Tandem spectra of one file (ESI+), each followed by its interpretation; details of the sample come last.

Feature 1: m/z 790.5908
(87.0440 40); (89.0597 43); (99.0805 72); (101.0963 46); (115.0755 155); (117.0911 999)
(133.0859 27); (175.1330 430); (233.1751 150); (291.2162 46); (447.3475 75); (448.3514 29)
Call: [M+NH4]+ of C39H80O14, probably CC(O)COC(C)COC(C)COC(C)COC(C)COC(C)COC(C)COC(C)COC(C)COC(C)COC(C)COC(C)COC(C)CO. Class: Organooxygen compounds. RT 5.1 min.
Assigned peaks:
- 291.2162 C15H31O5+
- 233.1751 C12H25O4+
- 175.1330 C9H19O3+
- 117.0911 C6H13O2+
- 115.0755 C6H11O2+
- 101.0963 C6H13O+
- 99.0805 C6H11O+
- 89.0597 C4H9O2+ (piece *COC(C)CO)
Chance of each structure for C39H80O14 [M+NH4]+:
- CC(O)COC(C)COC(C)COC(C)COC(C)COC(C)COC(C)COC(C)COC(C)COC(C)COC(C)COC(C)COC(C)CO, p=0.76
- not listed, p=0.24

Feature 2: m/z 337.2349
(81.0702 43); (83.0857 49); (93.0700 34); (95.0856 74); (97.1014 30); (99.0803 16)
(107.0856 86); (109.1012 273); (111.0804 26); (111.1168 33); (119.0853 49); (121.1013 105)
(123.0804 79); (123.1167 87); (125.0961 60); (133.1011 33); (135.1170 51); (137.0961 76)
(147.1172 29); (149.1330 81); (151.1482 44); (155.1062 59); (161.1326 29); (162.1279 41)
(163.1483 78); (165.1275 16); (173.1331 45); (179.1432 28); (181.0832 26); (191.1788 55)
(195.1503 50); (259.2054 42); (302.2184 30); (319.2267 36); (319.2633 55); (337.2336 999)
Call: Best ion formula, uncertain: C18H34NaO4+. The call may need more than this one scan. RT 5.1 min.
Assigned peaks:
- 337.2336 precursor
- 259.2054 C18H27O+ (H7NaO3 lost)
- 191.1788 C14H23+
- 181.0832 C8H14NaO3+
- 179.1432 C12H19O+
- 173.1331 C13H17+
- 165.1275 C11H17O+
- 163.1483 C12H19+
- 161.1326 C12H17+
- 155.1062 C9H15O2+
- 151.1482 C11H19+
- 149.1330 C11H17+
- 147.1172 C11H15+
- 137.0961 C9H13O+
- 135.1170 C10H15+
- 133.1011 C10H13+
- 125.0961 C8H13O+
- 123.1167 C9H15+
- 123.0804 C8H11O+
- 121.1013 C9H13+
- 119.0853 C9H11+
- 111.1168 C8H15+
- 111.0804 C7H11O+
- 109.1012 C8H13+
- 107.0856 C8H11+
- 99.0803 C6H11O+
- 97.1014 C7H13+
- 95.0856 C7H11+
- 93.0700 C7H9+
- 83.0857 C6H11+
- 81.0702 C6H9+

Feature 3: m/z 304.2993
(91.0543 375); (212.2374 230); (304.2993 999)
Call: Tentatively Benzododecinium, CCCCCCCCCCCC[N+](C)(C)Cc1ccccc1 or a related isomer (C21H38N, [M]+). Class: Benzene and substituted derivatives. RT 5.2 min.
Assigned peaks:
- 304.2993 precursor
- 212.2374 C14H30N+ (C7H8 lost)
- 91.0543 C7H7+
Chance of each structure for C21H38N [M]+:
- Benzododecinium, CCCCCCCCCCCC[N+](C)(C)Cc1ccccc1, p=0.63
- not listed, p=0.37

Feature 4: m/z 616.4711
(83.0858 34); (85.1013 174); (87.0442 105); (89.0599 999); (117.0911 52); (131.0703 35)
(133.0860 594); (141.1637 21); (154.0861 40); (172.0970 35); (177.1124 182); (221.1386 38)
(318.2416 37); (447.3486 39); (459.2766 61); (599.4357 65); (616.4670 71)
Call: Low-mass fragments fit 133.0860 C6H13O3+, 117.0911 C6H13O2+, 89.0599 C4H9O2+, 87.0442 C4H7O2+, 85.1013 C6H13+. Formula: undetermined. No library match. RT 5.2 min.

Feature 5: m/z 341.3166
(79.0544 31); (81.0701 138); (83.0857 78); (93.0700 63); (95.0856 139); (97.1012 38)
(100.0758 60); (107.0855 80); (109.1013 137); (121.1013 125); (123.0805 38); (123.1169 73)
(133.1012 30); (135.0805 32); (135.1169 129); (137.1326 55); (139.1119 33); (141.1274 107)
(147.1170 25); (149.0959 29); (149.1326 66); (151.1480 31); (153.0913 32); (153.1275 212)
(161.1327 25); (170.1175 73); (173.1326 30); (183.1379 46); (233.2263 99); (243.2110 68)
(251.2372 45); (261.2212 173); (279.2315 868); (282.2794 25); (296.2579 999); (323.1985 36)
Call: Best ion formula, uncertain: C20H41N2O2+. A better scan would help confirm this. RT 5.2 min.
Assigned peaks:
- 296.2579 C18H34NO2+ (C2H7N lost)
- 251.2372 C17H31O+ (C3H10N2O lost)
- 233.2263 C17H29+
- 183.1379 C11H19O2+
- 170.1175 C9H16NO2+
- 153.1275 C10H17O+
- 149.1326 C11H17+
- 141.1274 C9H17O+
- 137.1326 C10H17+
- 135.1169 C10H15+
- 123.1169 C9H15+
- 121.1013 C9H13+
- 109.1013 C8H13+
- 107.0855 C8H11+
- 100.0758 C5H10NO+
- 95.0856 C7H11+
- 93.0700 C7H9+
- 83.0857 C6H11+
- 81.0701 C6H9+

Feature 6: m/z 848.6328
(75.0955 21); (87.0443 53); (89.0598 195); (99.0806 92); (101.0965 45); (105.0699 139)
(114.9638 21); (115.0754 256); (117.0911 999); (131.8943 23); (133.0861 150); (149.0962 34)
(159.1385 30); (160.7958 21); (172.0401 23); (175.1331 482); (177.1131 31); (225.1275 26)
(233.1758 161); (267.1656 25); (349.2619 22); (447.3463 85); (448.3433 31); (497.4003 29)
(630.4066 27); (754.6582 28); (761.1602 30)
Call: [M+NH4]+ of C42H86O15, probably CC(O)COC(C)COC(C)COC(C)COC(C)COC(C)COC(C)COC(C)COC(C)COC(C)COC(C)COC(C)COC(C)COC(C)CO. Class: Organooxygen compounds. RT 5.2 min.
Assigned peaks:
- 447.3463 C28H47O4+
- 233.1758 C12H25O4+
- 175.1331 C9H19O3+
- 133.0861 C6H13O3+
- 117.0911 C6H13O2+
- 115.0754 C6H11O2+
- 105.0699 C8H9+
- 101.0965 C6H13O+
- 99.0806 C6H11O+
- 89.0598 C4H9O2+ (piece *COC(C)CO)
- 87.0443 C4H7O2+
Chance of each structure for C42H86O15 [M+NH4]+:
- CC(O)COC(C)COC(C)COC(C)COC(C)COC(C)COC(C)COC(C)COC(C)COC(C)COC(C)COC(C)COC(C)COC(C)CO, p=0.72
- OCCCOCCCOCCCOCCCOCCCOCCCOCCCOCCCOCCCOCCCOCCCOCCCOCCCOCCCO, p=0.05
- not listed, p=0.23

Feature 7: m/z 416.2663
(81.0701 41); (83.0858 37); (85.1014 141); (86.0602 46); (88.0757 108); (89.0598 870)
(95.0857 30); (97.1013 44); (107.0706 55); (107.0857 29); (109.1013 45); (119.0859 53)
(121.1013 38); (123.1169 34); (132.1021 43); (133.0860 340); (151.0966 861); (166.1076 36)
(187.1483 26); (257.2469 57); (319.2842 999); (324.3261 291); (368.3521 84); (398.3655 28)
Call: Tentatively 2-[2-(2-dodecoxyethoxy)ethoxy]ethyl hydrogen sulfate, CCCCCCCCCCCCOCCOCCOCCOS(=O)(=O)O or a related isomer (C18H38O7S, [M+NH4]+). Class: Organic sulfuric acids and derivatives. RT 5.2 min.
Assigned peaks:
- 319.2842 C18H39O4+ (H3NO3S lost)
- 257.2469 C16H33O2+
- 151.0966 C6H15O4+
- 133.0860 C6H13O3+
- 119.0859 C9H11+
- 109.1013 C8H13+
- 107.0706 C4H11O3+
- 97.1013 C7H13+
- 89.0598 C4H9O2+
- 85.1014 C6H13+
- 81.0701 C6H9+
Chance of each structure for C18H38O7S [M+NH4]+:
- 2-[2-(2-dodecoxyethoxy)ethoxy]ethyl hydrogen sulfate, CCCCCCCCCCCCOCCOCCOCCOS(=O)(=O)O, p=0.68
- not listed, p=0.32

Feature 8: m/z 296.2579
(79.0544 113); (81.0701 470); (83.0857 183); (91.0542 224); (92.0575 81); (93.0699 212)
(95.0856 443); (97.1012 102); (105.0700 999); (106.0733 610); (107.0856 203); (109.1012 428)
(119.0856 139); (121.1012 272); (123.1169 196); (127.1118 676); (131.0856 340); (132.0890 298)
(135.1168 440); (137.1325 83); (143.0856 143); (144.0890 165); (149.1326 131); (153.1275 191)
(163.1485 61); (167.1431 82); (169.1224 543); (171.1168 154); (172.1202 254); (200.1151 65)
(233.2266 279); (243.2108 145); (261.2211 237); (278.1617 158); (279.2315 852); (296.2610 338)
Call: Best ion formula, uncertain: C18H34NO2+. RT 5.3 min.
Assigned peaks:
- 296.2610 precursor
- 279.2315 C18H31O2+ (NH3 lost)
- 261.2211 C18H29O+ (H2O + NH3 lost)
- 243.2108 C18H27+ (2 H2O + NH3 lost)
- 233.2266 C17H29+ (CH5NO2 lost)
- 169.1224 C10H17O2+
- 167.1431 C11H19O+
- 163.1485 C12H19+
- 153.1275 C10H17O+
- 149.1326 C11H17+
- 143.0856 C11H11+
- 137.1325 C10H17+
- 135.1168 C10H15+
- 131.0856 C10H11+
- 127.1118 C8H15O+
- 123.1169 C9H15+
- 121.1012 C9H13+
- 119.0856 C9H11+
- 109.1012 C8H13+
- 107.0856 C8H11+
- 105.0700 C8H9+
- 97.1012 C7H13+
- 95.0856 C7H11+
- 93.0699 C7H9+
- 91.0542 C7H7+
- 83.0857 C6H11+
- 81.0701 C6H9+
- 79.0544 C6H7+

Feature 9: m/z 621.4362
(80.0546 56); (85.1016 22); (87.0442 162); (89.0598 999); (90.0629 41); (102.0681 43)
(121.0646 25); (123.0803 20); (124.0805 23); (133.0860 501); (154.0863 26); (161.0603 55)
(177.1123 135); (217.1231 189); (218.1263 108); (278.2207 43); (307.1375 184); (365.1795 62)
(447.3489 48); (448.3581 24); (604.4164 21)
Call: Best ion formula, uncertain: C36H61O8+. RT 5.3 min.
Assigned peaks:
- 447.3489 C28H47O4+
- 307.1375 C13H23O8+
- 217.1231 C14H17O2+
- 161.0603 C10H9O2+
- 87.0442 C4H7O2+

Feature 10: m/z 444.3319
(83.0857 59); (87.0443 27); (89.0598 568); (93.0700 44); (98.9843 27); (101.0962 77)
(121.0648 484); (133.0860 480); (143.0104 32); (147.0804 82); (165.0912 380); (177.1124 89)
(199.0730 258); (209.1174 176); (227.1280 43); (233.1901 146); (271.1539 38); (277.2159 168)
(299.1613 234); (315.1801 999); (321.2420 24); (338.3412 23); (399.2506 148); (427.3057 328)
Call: Tentatively CC(C)(C)CC(C)(C)c1ccc(OCCOCCOCCOCCOCCO)cc1 or a related isomer (C24H42O6, [M+NH4]+). Class: Benzene and substituted derivatives. RT 5.3 min.
Assigned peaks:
- 427.3057 C24H43O6+ (NH3 lost)
- 315.1801 C16H27O6+
- 233.1901 C16H25O+
- 227.1280 C12H19O4+
- 209.1174 C12H17O3+
- 165.0912 C10H13O2+
- 147.0804 C10H11O+
- 121.0648 C8H9O+
- 101.0962 C6H13O+
- 93.0700 C7H9+
- 83.0857 C6H11+
Chance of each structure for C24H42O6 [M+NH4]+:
- CC(C)(C)CC(C)(C)c1ccc(OCCOCCOCCOCCOCCO)cc1, p=0.35
- not listed, p=0.65

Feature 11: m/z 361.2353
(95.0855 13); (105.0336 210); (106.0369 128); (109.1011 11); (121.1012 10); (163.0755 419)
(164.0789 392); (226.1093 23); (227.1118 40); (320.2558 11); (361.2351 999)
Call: Best ion formula, uncertain: C20H34NaO4+. RT 5.3 min.
Assigned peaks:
- 361.2351 precursor
- 163.0755 C10H11O2+
- 105.0336 C7H5O+

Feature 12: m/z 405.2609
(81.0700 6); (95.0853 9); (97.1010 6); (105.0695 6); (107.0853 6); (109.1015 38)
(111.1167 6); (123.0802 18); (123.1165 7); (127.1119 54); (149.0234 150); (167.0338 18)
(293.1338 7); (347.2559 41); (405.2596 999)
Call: Tentatively Triton X-45(n=4), CC(C)(C)CC(C)(C)c1ccc(OCCOCCOCCOCCO)cc1 (C22H38O5, [M+Na]+). Class: Benzene and substituted derivatives. Another ion of the same compound would help confirm this. RT 5.3 min.
Assigned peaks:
- 405.2596 precursor
- 347.2559 C20H36NaO3+ (C2H2O2 lost)
- 167.0338 C8H7O4+
- 149.0234 C8H5O3+
- 127.1119 C8H15O+
- 123.1165 C9H15+
- 123.0802 C8H11O+
- 111.1167 C8H15+
- 109.1015 C8H13+
- 97.1010 C7H13+
- 95.0853 C7H11+
- 81.0700 C6H9+

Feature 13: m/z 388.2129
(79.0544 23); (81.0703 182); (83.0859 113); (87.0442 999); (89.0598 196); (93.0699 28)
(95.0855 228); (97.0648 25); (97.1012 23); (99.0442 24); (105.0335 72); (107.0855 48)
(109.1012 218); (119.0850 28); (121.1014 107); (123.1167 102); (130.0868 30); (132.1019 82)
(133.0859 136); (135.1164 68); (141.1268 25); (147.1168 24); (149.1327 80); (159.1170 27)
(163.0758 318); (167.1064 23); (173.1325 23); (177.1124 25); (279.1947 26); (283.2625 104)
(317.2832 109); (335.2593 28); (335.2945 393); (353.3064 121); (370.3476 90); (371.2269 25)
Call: Low-mass fragments fit 149.1327 C11H17+, 135.1164 C10H15+, 133.0859 C6H13O3+, 132.1019 C6H14NO2+, 123.1167 C9H15+, 121.1014 C9H13+, 109.1012 C8H13+, 95.0855 C7H11+, 89.0598 C4H9O2+, 87.0442 C4H7O2+, 83.0859 C6H11+, 81.0703 C6H9+. Formula: undetermined. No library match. RT 5.3 min.

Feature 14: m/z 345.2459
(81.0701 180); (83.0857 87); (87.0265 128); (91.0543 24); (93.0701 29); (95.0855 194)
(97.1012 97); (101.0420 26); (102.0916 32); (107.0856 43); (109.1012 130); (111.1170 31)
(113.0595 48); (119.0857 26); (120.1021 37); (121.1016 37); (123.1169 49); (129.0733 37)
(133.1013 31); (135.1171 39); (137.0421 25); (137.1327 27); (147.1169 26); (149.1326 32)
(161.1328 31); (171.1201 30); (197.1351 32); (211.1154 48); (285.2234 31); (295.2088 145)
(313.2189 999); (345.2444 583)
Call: Neutral losses: CH4O to 313.2189. Tentative formulas, best first: C19H37O3S+, score 0.63. Under C19H37O3S+: assigned ions: 313.2189 C18H33O2S+, 295.2088 C18H31OS+, 123.1169 C9H15+, 113.0595 C6H9O2+, 109.1012 C8H13+, 107.0856 C8H11+, 97.1012 C7H13+, 95.0855 C7H11+, 87.0265 C4H7S+, 83.0857 C6H11+, 81.0701 C6H9+. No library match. RT 5.3 min.

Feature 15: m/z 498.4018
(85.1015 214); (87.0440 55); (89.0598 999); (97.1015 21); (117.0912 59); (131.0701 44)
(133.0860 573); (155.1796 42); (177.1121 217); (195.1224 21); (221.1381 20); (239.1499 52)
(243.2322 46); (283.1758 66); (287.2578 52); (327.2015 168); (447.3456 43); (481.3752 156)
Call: Tentatively CCCCCCCCCCCOCCOCCOCCOCCOCCOCCOCCO or a related isomer (C25H52O8, [M+NH4]+). Class: Organooxygen compounds. RT 5.4 min.
Assigned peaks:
- 481.3752 C25H53O8+ (NH3 lost)
- 327.2015 C14H31O8+
- 283.1758 C12H27O7+
- 243.2322 C15H31O2+
- 239.1499 C10H23O6+
- 177.1121 C8H17O4+
- 155.1796 C11H23+
- 133.0860 C6H13O3+
- 131.0701 C6H11O3+
- 117.0912 C6H13O2+
- 89.0598 C4H9O2+
- 87.0440 C4H7O2+
- 85.1015 C6H13+
Chance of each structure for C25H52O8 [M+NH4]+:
- CCCCCCCCCCCOCCOCCOCCOCCOCCOCCOCCO, p=0.55
- not listed, p=0.45

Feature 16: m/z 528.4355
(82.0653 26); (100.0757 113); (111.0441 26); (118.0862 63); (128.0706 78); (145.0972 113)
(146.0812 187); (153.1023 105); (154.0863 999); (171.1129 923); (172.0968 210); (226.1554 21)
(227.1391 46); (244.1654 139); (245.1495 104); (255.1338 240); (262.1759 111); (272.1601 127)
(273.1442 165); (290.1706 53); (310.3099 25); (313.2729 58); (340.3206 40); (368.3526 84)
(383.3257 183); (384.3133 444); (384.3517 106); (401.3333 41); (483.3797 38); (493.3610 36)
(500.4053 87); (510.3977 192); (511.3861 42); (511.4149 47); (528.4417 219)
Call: Low-mass fragments fit 171.1129 C8H15N2O2+, 154.0863 C8H12NO2+, 153.1023 C8H13N2O+, 146.0812 C6H12NO3+, 145.0972 C6H13N2O2+, 128.0706 C6H10NO2+, 118.0862 C5H12NO2+, 100.0757 C5H10NO+. Formula: undetermined. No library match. RT 5.4 min.

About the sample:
Organism: Amycolatopsis
MS platform: Q-Exactive
Preparation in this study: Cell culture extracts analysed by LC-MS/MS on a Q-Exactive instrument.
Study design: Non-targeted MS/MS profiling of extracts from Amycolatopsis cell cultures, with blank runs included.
Method: Q-Exactive LC-MS/MS
Material: cell culture extract
Dataset: Amycolatopsis Extracts
